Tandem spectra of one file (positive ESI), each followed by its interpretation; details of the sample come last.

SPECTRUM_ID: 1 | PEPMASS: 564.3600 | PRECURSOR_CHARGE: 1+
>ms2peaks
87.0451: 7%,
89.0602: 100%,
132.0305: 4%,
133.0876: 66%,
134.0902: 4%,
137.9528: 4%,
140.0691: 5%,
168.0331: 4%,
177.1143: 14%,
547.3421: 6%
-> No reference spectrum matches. No confident formula. By mass alone: 89.0602 C4H9O2+, 87.0451 C4H7O2+. Possible markers: 89.0602 (polyethylene glycol unit). RT = 2.4 min

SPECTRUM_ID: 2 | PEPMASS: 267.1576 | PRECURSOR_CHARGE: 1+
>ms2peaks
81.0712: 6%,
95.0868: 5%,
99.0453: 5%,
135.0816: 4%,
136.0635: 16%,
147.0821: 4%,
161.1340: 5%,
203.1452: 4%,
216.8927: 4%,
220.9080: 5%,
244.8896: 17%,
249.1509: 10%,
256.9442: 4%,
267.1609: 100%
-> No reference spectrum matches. No confident formula. By mass alone: 95.0868 C7H11+. RT = 2.3 min

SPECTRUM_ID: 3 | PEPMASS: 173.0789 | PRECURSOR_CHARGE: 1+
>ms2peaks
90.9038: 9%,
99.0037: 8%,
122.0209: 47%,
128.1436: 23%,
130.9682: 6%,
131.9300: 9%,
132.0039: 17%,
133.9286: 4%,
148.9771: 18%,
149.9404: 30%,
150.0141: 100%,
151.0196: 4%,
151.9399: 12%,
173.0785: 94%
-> Tentative composition C6H14NaO4+. This spectrum alone may not be enough to confirm it. Much of the strong signal is not assigned to this ion. RT = 2.5 min

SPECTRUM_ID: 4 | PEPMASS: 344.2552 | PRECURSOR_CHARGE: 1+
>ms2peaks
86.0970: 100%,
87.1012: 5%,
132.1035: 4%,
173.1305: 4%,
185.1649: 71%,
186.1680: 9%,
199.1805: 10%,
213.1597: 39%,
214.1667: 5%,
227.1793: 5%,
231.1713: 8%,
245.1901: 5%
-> Tentatively Val-Leu-Ile, CCC(C)C(NC(=O)C(CC(C)C)NC(=O)C(N)C(C)C)C(=O)O or a related isomer (C17H33N3O4, [M+H]+). Likely class: Polypeptides. RT = 2.4 min.
Peak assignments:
231.1713 C11H23N2O3+ loss of C6H11NO
213.1597 C11H21N2O2+ loss of C6H13NO2
199.1805 C11H23N2O+ loss of C6H11NO3
185.1649 C10H21N2O+ loss of C7H13NO3
86.0970 C5H12N+

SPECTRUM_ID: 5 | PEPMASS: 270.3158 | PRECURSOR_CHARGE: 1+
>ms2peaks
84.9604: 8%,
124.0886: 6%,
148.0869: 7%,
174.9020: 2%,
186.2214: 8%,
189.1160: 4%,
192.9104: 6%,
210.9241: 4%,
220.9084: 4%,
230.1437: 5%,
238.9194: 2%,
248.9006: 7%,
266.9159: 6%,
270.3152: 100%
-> Tentative composition C18H40N+. This scan alone may not settle the call. RT = 2.4 min

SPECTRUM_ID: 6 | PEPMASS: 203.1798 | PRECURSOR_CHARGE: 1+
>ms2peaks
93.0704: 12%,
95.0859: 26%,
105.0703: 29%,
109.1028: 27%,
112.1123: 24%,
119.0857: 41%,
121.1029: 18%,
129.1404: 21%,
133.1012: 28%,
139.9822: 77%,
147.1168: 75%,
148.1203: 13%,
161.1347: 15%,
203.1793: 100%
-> Tentative composition C15H23+. This spectrum alone may not be enough to confirm it. RT = 2.3 min

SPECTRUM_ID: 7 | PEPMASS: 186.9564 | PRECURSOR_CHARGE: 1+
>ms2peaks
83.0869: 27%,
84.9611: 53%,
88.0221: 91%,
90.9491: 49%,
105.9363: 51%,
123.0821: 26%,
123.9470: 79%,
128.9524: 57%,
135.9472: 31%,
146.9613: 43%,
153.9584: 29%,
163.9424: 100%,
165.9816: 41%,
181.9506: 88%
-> Reads as inorganic or metal-containing ion. RT = 2.4 min

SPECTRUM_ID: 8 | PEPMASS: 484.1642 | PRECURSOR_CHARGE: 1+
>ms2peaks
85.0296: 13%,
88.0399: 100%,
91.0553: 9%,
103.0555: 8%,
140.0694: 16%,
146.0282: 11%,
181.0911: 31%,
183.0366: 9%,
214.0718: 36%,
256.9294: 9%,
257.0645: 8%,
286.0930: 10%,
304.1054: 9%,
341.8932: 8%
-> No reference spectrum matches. No confident formula. By mass alone: 91.0553 C7H7+, 88.0399 C3H6NO2+. RT = 2.3 min

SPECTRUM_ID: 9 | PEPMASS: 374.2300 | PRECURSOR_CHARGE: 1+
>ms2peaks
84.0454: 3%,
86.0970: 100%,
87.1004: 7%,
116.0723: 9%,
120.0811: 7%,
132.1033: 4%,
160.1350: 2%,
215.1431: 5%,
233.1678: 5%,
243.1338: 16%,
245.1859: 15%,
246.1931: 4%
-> Tentatively CC(C)CC(NC(=O)C(CC(C)C)NC(=O)CCC(N)C(=O)O)C(=O)O or a related isomer (C17H31N3O6, [M+H]+). Likely class: Carboxylic acids and derivatives. RT = 2.3 min.
Ranked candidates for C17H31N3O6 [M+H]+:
CC(C)CC(NC(=O)C(CC(C)C)NC(=O)CCC(N)C(=O)O)C(=O)O, p=0.41
CCCCC(NC(=O)C(CC(C)C)NC(=O)CCC(N)C(=O)O)C(=O)O, p=0.04
other, p=0.55
Peak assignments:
245.1859 C12H25N2O3+ loss of C5H7NO3
243.1338 C11H19N2O4+ loss of C6H13NO2
215.1431 C15H19O+ loss of C2H13N3O5
120.0811 C8H10N+
86.0970 C5H12N+

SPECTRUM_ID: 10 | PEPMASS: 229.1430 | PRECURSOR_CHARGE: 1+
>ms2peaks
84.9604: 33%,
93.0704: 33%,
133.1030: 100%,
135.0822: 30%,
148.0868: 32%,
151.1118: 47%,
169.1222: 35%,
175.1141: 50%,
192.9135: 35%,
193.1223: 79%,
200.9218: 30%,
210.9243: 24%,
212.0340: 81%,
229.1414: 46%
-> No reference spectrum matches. No confident formula. Losses from the precursor: 2 H2O to 193.1223, C2H4O2 to 169.1222. By mass alone: 148.0868 C8H10N3+, 93.0704 C7H9+. RT = 2.2 min

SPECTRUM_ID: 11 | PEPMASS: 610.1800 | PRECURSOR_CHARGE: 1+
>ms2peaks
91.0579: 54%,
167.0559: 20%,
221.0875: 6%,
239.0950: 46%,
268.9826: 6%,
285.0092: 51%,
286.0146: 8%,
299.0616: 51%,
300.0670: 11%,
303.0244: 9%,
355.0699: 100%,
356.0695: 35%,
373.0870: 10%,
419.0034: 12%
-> Reads as siloxane background ion. RT = 2.5 min

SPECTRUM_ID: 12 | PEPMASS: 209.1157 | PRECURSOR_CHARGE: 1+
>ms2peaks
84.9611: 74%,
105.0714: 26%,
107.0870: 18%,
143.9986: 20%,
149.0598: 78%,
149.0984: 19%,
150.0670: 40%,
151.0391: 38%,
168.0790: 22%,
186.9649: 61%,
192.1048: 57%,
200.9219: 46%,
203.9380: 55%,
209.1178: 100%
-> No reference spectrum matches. No confident formula. RT = 2.3 min

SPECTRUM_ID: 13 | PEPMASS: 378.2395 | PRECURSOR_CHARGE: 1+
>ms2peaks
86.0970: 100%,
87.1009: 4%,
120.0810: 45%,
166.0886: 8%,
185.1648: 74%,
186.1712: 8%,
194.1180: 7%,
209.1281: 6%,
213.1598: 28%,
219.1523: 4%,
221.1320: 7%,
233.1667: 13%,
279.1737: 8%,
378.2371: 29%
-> Tentatively Ile-Val-Phe, CCC(C)C(N)C(=O)NC(C(=O)NC(Cc1ccccc1)C(=O)O)C(C)C or a related isomer (C20H31N3O4, [M+H]+). Likely class: Polypeptides. RT = 2.5 min.
Ranked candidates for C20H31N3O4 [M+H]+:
Ile-Val-Phe, CCC(C)C(N)C(=O)NC(C(=O)NC(Cc1ccccc1)C(=O)O)C(C)C, p=0.13
Leu-Val-Phe, CC(C)CC(N)C(=O)NC(C(=O)NC(Cc1ccccc1)C(=O)O)C(C)C, p=0.10
Val-Leu-Phe, CC(C)CC(NC(=O)C(N)C(C)C)C(=O)NC(Cc1ccccc1)C(=O)O, p=0.07
Val-Ile-Phe, CCC(C)C(NC(=O)C(N)C(C)C)C(=O)NC(Cc1ccccc1)C(=O)O, p=0.06
other, p=0.64
Peak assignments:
378.2371 C20H32N3O4+ precursor
233.1667 C14H21N2O+ loss of C6H11NO3
221.1320 C17H17+ loss of C3H15N3O4
213.1598 C11H21N2O2+ loss of C9H11NO2
209.1281 C11H17N2O2+ loss of C9H15NO2
194.1180 C11H16NO2+ loss of C9H16N2O2
185.1648 C10H21N2O+ loss of C10H11NO3
120.0810 C8H10N+
86.0970 C5H12N+

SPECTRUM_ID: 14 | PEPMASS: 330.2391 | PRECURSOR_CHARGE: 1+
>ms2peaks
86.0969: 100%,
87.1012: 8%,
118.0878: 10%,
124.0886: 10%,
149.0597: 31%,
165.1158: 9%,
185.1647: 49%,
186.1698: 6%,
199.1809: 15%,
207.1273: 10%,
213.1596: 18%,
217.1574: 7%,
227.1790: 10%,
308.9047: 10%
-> Tentatively Ile-Val-Val, CCC(C)C(N)C(=O)NC(C(=O)NC(C(=O)O)C(C)C)C(C)C or a related isomer (C16H31N3O4, [M+H]+). Likely class: Polypeptides. RT = 2.3 min.
Ranked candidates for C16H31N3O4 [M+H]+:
Ile-Val-Val, CCC(C)C(N)C(=O)NC(C(=O)NC(C(=O)O)C(C)C)C(C)C, p=0.24
Leu-Val-Val, CC(C)CC(N)C(=O)NC(C(=O)NC(C(=O)O)C(C)C)C(C)C, p=0.12
other, p=0.64
Peak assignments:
213.1596 C11H21N2O2+ loss of C5H11NO2
199.1809 C11H23N2O+ loss of C5H9NO3
185.1647 C10H21N2O+ loss of C6H11NO3
149.0597 C9H9O2+ loss of C7H23N3O2
86.0969 C5H12N+

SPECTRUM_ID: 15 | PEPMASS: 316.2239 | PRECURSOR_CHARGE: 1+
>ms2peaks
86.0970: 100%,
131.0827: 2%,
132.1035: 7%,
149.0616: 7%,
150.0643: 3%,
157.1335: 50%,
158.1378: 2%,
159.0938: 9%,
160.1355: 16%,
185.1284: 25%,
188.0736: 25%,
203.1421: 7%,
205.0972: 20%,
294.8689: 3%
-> Likely formula C15H29N3O4 ([M+H]+, ion C15H30N3O4+). This scan alone may not settle the call. RT = 2.3 min.
Ranked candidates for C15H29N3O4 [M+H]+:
Ala-Ile-Ile, CCC(C)C(NC(=O)C(NC(=O)C(C)N)C(C)CC)C(=O)O, p=0.06
Ala-Ile-Leu, CCC(C)C(NC(=O)C(C)N)C(=O)NC(CC(C)C)C(=O)O, p=0.05
Ala-Leu-Ile, CCC(C)C(NC(=O)C(CC(C)C)NC(=O)C(C)N)C(=O)O, p=0.04
Ala-Leu-Leu, CC(C)CC(NC(=O)C(CC(C)C)NC(=O)C(C)N)C(=O)O, p=0.03
other, p=0.82
Peak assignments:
185.1284 C9H17N2O2+ loss of C6H13NO2
157.1335 C8H17N2O+ loss of C7H13NO3
86.0970 C5H12N+

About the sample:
Study organism: Homo sapiens
Instrument: Q Exactive
Preparation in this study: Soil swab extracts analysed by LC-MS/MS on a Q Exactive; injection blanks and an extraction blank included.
Treatment: corpse decomposition
Setting: pine forest
Material: soil beneath corpse left hip
Health: pre rupture
Time: 2 days since placement
Project: Soil from Forensics Body Decomposition Project
